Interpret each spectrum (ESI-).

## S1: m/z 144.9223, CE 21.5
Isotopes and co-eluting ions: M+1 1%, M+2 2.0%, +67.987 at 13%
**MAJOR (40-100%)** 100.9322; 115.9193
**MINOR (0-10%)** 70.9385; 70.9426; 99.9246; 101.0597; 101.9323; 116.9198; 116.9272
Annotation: Reads as inorganic or metal-containing ion. (p = 0.80). tR 8.3 min.

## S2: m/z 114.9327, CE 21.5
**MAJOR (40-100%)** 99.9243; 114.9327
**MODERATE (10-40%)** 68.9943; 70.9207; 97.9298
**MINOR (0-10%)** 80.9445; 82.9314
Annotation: Reads as inorganic or metal-containing ion. This scan alone may not settle the call. (p = 0.78). tR 8.3 min.

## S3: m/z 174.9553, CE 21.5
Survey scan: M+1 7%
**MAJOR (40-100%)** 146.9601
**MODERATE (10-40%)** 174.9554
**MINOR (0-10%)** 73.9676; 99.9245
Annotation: Reads as inorganic or metal-containing ion. This scan alone may not settle the call. (p = 0.78). tR 8.3 min.

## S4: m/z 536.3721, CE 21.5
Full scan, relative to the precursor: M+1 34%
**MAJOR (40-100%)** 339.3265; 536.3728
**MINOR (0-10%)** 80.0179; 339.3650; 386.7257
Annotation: A weak lead: LPE 22:0, C27H56NO7P, [M-H]-. (p = 0.58). tR 8.3 min.
Peak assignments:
339.3265 C22H43O2- loss of C5H12NO5P
536.3728 C27H55NO7P- precursor

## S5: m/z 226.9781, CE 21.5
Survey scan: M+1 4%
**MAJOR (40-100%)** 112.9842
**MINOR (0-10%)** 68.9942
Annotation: Reads as inorganic or metal-containing ion. This scan alone may not settle the call. (p = 0.78). tR 8.3 min.

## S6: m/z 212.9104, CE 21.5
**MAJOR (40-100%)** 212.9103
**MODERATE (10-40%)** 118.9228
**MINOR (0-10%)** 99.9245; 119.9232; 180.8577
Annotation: Reads as inorganic or metal-containing ion. (p = 0.80). tR 8.3 min.

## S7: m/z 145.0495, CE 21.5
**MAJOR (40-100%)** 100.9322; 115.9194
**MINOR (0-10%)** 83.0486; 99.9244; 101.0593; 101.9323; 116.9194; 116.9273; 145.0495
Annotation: Reads as inorganic or metal-containing ion. (p = 0.80) The spectrum may be mixed. tR 8.3 min.

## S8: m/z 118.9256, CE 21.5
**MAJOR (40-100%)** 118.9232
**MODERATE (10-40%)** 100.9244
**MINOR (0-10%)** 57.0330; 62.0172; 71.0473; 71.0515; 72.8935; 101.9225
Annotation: Reads as inorganic or metal-containing ion. (p = 0.80) The spectrum may be mixed. tR 8.3 min.

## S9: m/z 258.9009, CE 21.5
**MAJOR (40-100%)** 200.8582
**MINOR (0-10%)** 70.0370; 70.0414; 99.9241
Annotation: Reads as inorganic or metal-containing ion. This scan alone may not settle the call. (p = 0.78). tR 8.4 min.

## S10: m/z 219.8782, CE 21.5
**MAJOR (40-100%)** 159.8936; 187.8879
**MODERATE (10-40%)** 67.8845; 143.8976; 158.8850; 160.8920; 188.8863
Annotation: Reads as inorganic or metal-containing ion. (p = 0.80). tR 8.4 min.

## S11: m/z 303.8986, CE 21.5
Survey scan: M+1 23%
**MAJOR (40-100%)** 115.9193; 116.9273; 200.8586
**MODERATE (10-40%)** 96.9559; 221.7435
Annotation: Reads as inorganic or metal-containing ion. (p = 0.65). tR 8.4 min.

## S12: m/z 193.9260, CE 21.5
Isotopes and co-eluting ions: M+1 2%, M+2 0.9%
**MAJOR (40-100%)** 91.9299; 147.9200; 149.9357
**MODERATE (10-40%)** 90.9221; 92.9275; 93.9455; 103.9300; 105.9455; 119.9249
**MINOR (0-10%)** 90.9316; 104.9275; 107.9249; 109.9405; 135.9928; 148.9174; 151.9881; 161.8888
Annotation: Reads as inorganic or metal-containing ion. (p = 0.80). tR 8.4 min.

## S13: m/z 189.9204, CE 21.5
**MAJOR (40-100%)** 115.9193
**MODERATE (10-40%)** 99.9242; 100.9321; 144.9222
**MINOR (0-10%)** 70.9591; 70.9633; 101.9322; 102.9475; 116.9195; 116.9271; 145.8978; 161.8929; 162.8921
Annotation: Reads as inorganic or metal-containing ion. (p = 0.80). tR 8.4 min.

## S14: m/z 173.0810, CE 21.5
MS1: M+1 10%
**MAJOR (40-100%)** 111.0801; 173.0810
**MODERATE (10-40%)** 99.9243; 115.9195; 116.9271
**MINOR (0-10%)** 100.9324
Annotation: Reads as inorganic or metal-containing ion. (p = 0.80). tR 8.4 min.

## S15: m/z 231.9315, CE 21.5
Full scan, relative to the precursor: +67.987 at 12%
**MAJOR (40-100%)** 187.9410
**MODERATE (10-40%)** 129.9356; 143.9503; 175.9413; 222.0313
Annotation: Reads as inorganic or metal-containing ion. (p = 0.65). tR 8.4 min.

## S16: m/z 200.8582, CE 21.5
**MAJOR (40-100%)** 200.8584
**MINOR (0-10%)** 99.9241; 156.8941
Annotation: Reads as inorganic or metal-containing ion. This scan alone may not settle the call. (p = 0.78). tR 8.4 min.

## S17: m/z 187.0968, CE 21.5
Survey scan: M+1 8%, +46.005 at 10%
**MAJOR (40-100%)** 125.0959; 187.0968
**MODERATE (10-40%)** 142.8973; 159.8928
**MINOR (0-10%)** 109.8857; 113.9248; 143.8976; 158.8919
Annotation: Reads as inorganic or metal-containing ion. This scan alone may not settle the call. (p = 0.78). tR 8.4 min.

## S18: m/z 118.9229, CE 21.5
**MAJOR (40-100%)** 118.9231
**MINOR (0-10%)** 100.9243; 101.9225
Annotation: Reads as inorganic or metal-containing ion. This scan alone may not settle the call. (p = 0.78) The spectrum may be mixed. tR 8.4 min.

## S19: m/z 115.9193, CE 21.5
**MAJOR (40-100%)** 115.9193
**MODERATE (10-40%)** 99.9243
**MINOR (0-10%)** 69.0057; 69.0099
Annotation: Reads as inorganic or metal-containing ion. This scan alone may not settle the call. (p = 0.78). tR 8.4 min.

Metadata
Organism: Solanum lycopersicum
Instrument: Thermo Q Exactive Plus Orbitrap
Strain: Moneymaker
Method: C30 reversed phase, negative mode
Extract: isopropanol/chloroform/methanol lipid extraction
Material: roots
Treatment: hypoxia (48 h waterlogging)
Dataset: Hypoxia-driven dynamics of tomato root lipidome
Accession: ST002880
